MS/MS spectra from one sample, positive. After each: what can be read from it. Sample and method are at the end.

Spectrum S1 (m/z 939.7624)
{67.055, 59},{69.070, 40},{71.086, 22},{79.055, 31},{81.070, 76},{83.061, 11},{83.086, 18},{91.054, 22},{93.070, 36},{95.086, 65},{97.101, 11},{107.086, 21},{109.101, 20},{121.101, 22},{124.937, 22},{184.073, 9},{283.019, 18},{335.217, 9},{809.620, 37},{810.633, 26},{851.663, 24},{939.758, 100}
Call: By mass alone: 109.101 C8H13+, 107.086 C8H11+, 97.101 C7H13+, 95.086 C7H11+, 93.070 C7H9+, 91.054 C7H7+, 83.086 C6H11+, 83.061 C4H7N2+, 81.070 C6H9+, 79.055 C6H7+, 71.086 C5H11+, 69.070 C5H9+, 67.055 C5H7+. Eluted at 317 s.

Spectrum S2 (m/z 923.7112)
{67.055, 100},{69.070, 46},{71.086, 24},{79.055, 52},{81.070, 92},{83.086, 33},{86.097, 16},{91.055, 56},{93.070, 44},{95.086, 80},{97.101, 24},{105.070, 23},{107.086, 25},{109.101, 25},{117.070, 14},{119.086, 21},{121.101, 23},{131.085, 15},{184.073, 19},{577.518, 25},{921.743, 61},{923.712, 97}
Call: By mass alone: 119.086 C9H11+, 117.070 C9H9+, 109.101 C8H13+, 107.086 C8H11+, 105.070 C8H9+, 97.101 C7H13+, 95.086 C7H11+, 93.070 C7H9+, 91.055 C7H7+, 86.097 C5H12N+, 83.086 C6H11+, 81.070 C6H9+, 79.055 C6H7+, 71.086 C5H11+, 69.070 C5H9+, 67.055 C5H7+. Eluted at 324 s.

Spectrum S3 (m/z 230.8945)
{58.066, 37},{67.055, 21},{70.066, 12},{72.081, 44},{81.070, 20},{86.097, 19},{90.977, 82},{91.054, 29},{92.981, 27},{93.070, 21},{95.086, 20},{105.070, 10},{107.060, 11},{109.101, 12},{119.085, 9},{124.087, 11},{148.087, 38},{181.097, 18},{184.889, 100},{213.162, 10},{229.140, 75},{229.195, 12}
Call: Neutral losses: CH2O2 to 184.889. Eluted at 343 s.

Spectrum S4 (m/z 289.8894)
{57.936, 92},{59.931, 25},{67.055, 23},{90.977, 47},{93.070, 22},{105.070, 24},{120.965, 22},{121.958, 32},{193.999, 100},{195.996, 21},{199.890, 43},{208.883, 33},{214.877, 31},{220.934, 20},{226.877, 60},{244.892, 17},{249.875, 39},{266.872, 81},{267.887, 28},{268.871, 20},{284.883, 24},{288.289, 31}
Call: Likely inorganic or metal-containing ion. Estimated probability 0.65. Eluted at 352 s.

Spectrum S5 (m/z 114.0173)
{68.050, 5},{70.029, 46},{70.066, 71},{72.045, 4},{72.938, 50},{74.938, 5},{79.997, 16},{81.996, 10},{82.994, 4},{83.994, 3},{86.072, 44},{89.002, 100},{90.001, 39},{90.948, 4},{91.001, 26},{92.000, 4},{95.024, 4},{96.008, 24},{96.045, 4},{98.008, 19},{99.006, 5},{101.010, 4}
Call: By mass alone: 96.008 C4H2NO2+, 70.029 C3H4NO+. Eluted at 354 s.

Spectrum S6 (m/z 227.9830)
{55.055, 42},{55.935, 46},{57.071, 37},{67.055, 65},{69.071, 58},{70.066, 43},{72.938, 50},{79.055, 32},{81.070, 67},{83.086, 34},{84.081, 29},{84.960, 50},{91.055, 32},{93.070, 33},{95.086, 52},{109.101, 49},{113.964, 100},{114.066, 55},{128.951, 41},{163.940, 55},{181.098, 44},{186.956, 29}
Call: Reads as iron adduct ion (FeC6H8N2O4+). A better scan would help confirm this. Estimated probability 0.80. Eluted at 399 s.

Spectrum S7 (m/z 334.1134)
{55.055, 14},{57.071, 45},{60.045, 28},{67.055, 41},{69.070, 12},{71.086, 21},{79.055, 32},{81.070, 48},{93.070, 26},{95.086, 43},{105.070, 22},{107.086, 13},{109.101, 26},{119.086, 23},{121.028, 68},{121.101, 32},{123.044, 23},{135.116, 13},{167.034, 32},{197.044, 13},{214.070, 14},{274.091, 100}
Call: Ion formula C13H20NO9+; adduct and structure open. Estimated probability 0.96. Eluted at 435 s.
Annotated peaks: 55.055 = C4H7+; 57.071 = C4H9+; 60.045 = C2H6NO+; 67.055 = C5H7+; 69.070 = C5H9+; 71.086 = C5H11+; 79.055 = C6H7+; 81.070 = C6H9+; 93.070 = C7H9+; 95.086 = C7H11+; 105.070 = C8H9+; 107.086 = C8H11+; 109.101 = C8H13+; 119.086 = C9H11+; 121.028 = C7H5O2+; 123.044 = C7H7O2+; 135.116 = C10H15+; 167.034 = C8H7O4+; 197.044 = C9H9O5+
Candidates, with the chance of each: 5-N-Acetyl-9-O-acetyl-2-deoxy-2,3-didehydro-neuraminic acid, CC(=O)NC1C(O)C=C(C(=O)O)OC1C(O)C(O)COC(C)=O as [M+H]+, p=5%; N-Acetyl-9-O-acetylneuraminic acid, CC(=O)NC1C(O)CC(O)(C(=O)O)OC1C(O)C(O)COC(C)=O as [M+H-H2O]+, p=5%; CC(=O)NC1C(O)CC(OC(C)=O)(C(=O)O)OC1C(O)C(O)CO as [M+H-H2O]+, p=3%; not listed, p=87%

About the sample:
Mass spectrometer: Q Exactive Plus
This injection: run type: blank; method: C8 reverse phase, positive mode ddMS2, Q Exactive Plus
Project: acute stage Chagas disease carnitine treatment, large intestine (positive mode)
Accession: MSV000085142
